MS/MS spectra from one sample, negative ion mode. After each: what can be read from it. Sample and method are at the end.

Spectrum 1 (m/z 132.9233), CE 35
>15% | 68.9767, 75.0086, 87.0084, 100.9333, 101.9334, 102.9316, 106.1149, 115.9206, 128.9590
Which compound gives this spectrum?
Reads as inorganic or metal-containing ion. The spectrum may be mixed. RT = 13.4 min

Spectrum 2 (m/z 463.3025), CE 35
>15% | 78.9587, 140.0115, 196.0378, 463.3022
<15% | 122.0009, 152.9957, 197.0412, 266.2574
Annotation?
Likely the lipid LPE O-18:2 (C23H46NO6P, [M-H]-). What was isolated is the M+1 isotope of that ion. RT = 9.6 min

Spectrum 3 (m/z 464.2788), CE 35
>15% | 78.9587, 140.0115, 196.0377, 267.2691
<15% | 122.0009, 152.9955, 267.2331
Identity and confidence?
A weak lead: LPE 17:1, C22H44NO7P, [M-H]-. The spectrum may be mixed. RT = 11.1 min.
Peak formulas, by exact mass: 267.2691 = C18H35O-; 267.2331 = C17H31O2-; 196.0377 = C5H11NO5P-; 152.9955 = C3H6O5P-; 140.0115 = C2H7NO4P-; 122.0009 = C2H5NO3P-; 78.9587 = O3P-

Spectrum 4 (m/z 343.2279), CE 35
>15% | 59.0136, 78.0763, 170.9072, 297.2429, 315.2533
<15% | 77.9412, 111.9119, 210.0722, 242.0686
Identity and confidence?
Ion formula probably C22H31O3-. Some main peaks are unassigned, so the spectrum may be mixed. RT = 10.6 min

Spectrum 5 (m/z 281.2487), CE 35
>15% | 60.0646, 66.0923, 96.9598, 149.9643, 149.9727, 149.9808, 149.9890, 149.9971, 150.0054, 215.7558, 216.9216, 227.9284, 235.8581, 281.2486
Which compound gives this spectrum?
Ion formula probably C18H33O2-. Some main peaks are unassigned, so the spectrum may be mixed. RT = 12.4 min

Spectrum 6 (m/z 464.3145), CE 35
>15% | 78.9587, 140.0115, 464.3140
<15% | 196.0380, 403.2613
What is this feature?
Likely the lipid LPE O-18:1 (C23H48NO6P, [M-H]-). RT = 9.8 min.
Peak formulas, by exact mass: 464.3140 = C23H47NO6P- (precursor); 403.2613 = C21H40O5P- (C2H7NO lost); 196.0380 = C5H11NO5P-; 140.0115 = C2H7NO4P-; 78.9587 = O3P-

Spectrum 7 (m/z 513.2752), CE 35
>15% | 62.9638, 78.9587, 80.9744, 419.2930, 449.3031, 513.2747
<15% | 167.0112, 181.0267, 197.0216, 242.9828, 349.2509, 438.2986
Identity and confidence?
Ranked ion formulas (unconfirmed): C23H47O8P2-, score 0.76. Under C23H47O8P2-: fragment formulas: 419.2930 C22H44O5P-, 349.2509 C18H38O4P-, 242.9828 C5H9O7P2-, 167.0112 C4H8O5P-, 80.9744 H2O3P-, 78.9587 O3P-. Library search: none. RT = 11.7 min

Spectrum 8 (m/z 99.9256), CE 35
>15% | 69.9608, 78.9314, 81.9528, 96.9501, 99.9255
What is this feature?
Reads as inorganic or metal-containing ion. RT = 12.8 min

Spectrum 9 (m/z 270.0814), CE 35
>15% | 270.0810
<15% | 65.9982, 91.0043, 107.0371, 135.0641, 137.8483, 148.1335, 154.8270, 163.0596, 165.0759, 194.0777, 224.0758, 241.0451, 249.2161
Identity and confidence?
The ion is C11H13N2O6-. What was isolated is the M+1 isotope of that ion. RT = 9.5 min

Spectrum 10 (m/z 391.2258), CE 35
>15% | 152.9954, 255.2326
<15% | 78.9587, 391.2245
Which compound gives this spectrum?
[M-H]- of C19H37O6P; a weak lead is CPA(16:0/0:0), CCCCCCCCCCCCCCCC(=O)OCC1COP(=O)(O)O1 or something close to it. Likely class: Glycerophospholipids. RT = 9.6 min.
Peak formulas, by exact mass: 391.2245 = C19H36O6P- (precursor); 255.2326 = C16H31O2-; 152.9954 = C3H6O5P-; 78.9587 = O3P-
Chance of each structure for C19H37O6P [M-H]-: CPA(16:0/0:0), CCCCCCCCCCCCCCCC(=O)OCC1COP(=O)(O)O1 62%; not listed 38%

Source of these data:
Source: Homo sapiens
MS platform: Thermo Fusion Tribrid Orbitrap
Clinical group: non-IBD control
Material: colon biopsy
Treatment: none (non-IBD control)
Sample: sample source: Biopsy; factor: Control
Data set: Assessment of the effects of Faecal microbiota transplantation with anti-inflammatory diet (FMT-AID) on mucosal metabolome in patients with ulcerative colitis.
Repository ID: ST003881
